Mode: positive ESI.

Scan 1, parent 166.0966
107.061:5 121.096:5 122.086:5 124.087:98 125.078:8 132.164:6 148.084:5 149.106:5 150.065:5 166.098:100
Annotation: Ion C8H12N3O+, likely [M+H]+ of C8H11N3O; structure open. A better scan would help confirm this. Estimated probability 0.77. Elutes at 512 s.
Ranked candidates for C8H11N3O [M+H]+: N-(4,6-dimethylpyrimidin-2-yl)acetamide, CC(=O)Nc1nc(C)cc(C)n1, p=26%; something else, p=74%
Annotated peaks: 166.098 C8H12N3O+ (precursor); 150.065 C7H8N3O+ (loss of CH4); 124.087 C6H10N3+ (loss of C2H2O); 107.061 C6H7N2+ (loss of C2H5NO)

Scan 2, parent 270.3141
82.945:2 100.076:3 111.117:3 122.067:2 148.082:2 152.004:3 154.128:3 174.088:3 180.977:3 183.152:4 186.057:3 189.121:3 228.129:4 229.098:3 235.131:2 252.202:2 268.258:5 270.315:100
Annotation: Tentative composition C18H40N+. A better scan would help confirm this. Elutes at 558 s.

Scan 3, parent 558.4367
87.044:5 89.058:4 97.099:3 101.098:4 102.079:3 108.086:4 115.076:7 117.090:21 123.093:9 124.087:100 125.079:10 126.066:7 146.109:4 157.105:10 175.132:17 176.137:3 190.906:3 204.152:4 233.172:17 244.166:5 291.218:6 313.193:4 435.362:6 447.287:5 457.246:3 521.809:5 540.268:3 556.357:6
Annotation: Small ions: 126.066 C5H8N3O+, 124.087 C6H10N3+, 87.044 C4H7O2+. No formula scored well. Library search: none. Elutes at 530 s.

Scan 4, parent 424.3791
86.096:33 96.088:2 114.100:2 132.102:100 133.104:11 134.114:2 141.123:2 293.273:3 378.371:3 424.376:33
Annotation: Tentative composition C26H50NO3+. A better scan would help confirm this. Estimated probability 0.80. Elutes at 488 s.
Annotated peaks: 424.376 C26H50NO3+ (precursor); 132.102 C6H14NO2+; 86.096 C5H12N+

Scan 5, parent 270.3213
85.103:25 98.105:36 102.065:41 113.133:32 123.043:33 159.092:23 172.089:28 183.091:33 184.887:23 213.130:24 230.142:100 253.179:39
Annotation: No formula scored well. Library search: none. Elutes at 571 s.

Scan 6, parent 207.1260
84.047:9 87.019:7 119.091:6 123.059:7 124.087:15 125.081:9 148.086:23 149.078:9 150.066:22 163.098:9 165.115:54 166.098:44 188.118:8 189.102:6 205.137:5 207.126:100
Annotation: Losses from the precursor: C2H2O to 165.115. No formula scored well. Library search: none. Elutes at 544 s.

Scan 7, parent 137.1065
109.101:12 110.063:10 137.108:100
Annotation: Tentative composition C8H13N2+. A better scan would help confirm this. Elutes at 576 s.

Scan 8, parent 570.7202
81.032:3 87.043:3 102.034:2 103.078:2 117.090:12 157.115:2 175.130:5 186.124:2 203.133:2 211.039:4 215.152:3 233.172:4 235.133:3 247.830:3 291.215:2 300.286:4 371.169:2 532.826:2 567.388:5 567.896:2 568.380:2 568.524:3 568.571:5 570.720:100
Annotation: Small ions: 102.034 C7H4N+, 87.043 C4H7O2+. No formula scored well. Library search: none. Elutes at 528 s.

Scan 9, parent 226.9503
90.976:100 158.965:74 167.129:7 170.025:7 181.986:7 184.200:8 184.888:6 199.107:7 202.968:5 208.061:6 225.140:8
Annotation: Reads as salt cluster ion (C3H3O6Na4+). Estimated probability 0.97. Elutes at 587 s.

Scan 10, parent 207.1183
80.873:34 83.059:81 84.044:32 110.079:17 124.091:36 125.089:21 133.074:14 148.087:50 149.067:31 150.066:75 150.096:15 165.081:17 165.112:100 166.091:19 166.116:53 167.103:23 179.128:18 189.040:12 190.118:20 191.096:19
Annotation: No formula scored well. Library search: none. Elutes at 572 s.

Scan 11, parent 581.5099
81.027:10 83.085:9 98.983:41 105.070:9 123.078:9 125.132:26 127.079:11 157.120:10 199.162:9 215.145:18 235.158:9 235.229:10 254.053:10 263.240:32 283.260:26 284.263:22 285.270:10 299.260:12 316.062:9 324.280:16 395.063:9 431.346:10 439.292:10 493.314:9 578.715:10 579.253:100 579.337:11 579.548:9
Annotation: Tentative composition C36H69O5+. A better scan would help confirm this. Much of the strong signal is not assigned to this ion. Elutes at 554 s.

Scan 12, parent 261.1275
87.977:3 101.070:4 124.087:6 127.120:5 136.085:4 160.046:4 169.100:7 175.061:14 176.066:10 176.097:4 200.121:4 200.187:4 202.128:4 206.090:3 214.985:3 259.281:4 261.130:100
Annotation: Small ions: 169.100 C13H13+, 101.070 C4H9N2O+. No formula scored well. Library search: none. Elutes at 582 s.

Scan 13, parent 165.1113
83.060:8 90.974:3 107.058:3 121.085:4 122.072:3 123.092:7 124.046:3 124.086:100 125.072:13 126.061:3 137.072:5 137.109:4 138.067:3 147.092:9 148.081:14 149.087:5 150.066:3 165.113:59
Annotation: Small ions: 124.086 C6H10N3+, 83.060 C4H7N2+. No formula scored well. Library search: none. Elutes at 573 s.

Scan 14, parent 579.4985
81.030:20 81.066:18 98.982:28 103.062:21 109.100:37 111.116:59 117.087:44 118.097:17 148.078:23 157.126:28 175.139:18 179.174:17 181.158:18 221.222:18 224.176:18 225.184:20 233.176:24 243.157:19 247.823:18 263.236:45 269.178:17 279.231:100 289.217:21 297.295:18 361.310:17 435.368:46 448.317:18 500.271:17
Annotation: Tentative composition C36H67O5+. Elutes at 537 s.

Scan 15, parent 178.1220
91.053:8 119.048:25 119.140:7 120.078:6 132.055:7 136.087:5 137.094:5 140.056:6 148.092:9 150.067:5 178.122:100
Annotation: Tentative composition C11H16NO+. Elutes at 574 s.

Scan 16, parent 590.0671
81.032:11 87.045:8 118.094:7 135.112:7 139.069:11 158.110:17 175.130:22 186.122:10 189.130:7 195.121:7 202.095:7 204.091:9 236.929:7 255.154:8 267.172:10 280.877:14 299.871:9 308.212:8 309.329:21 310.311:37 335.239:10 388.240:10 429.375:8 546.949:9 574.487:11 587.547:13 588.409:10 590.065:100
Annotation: Reads as inorganic or metal-containing ion. A better scan would help confirm this. Estimated probability 0.78. Elutes at 537 s.

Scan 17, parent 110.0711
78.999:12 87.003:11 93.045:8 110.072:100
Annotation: Ion C5H8N3+, likely [M+H]+ of C5H7N3; structure open. Elutes at 593 s.

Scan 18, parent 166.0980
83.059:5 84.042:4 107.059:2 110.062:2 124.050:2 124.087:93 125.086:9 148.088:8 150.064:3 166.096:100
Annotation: Tentative composition C8H12N3O+. A better scan would help confirm this. Estimated probability 0.70. Elutes at 567 s.
Ranked candidates for C8H11N3O [M+H]+: N-(2,5-dimethylpyrimidin-4-yl)acetamide, CC(=O)Nc1nc(C)ncc1C (in silico), p=5%; N-(2,6-dimethylpyrimidin-4-yl)acetamide, CC(=O)Nc1cc(C)nc(C)n1 (in silico), p=4%; N-(4,6-dimethylpyrimidin-2-yl)acetamide, CC(=O)Nc1nc(C)cc(C)n1, p=4%; something else, p=87%
Annotated peaks: 166.096 C8H12N3O+ (precursor); 124.087 C6H10N3+ (loss of C2H2O)

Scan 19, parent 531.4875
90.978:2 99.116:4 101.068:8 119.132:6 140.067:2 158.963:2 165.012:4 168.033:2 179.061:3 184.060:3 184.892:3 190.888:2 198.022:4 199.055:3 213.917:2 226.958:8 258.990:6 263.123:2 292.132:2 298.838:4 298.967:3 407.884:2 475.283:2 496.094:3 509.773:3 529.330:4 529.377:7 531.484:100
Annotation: Tentative composition C32H64N2NaO2+. This ion alone may not settle the call. Elutes at 585 s.

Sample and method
Species: Homo sapiens
Mass spectrometer: maXis impact HD
Study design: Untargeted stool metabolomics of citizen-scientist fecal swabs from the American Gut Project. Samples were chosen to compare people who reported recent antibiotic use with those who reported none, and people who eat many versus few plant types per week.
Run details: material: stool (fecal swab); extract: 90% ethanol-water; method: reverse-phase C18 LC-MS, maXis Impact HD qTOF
Dataset: American Gut Phase 1 - Metabolomics
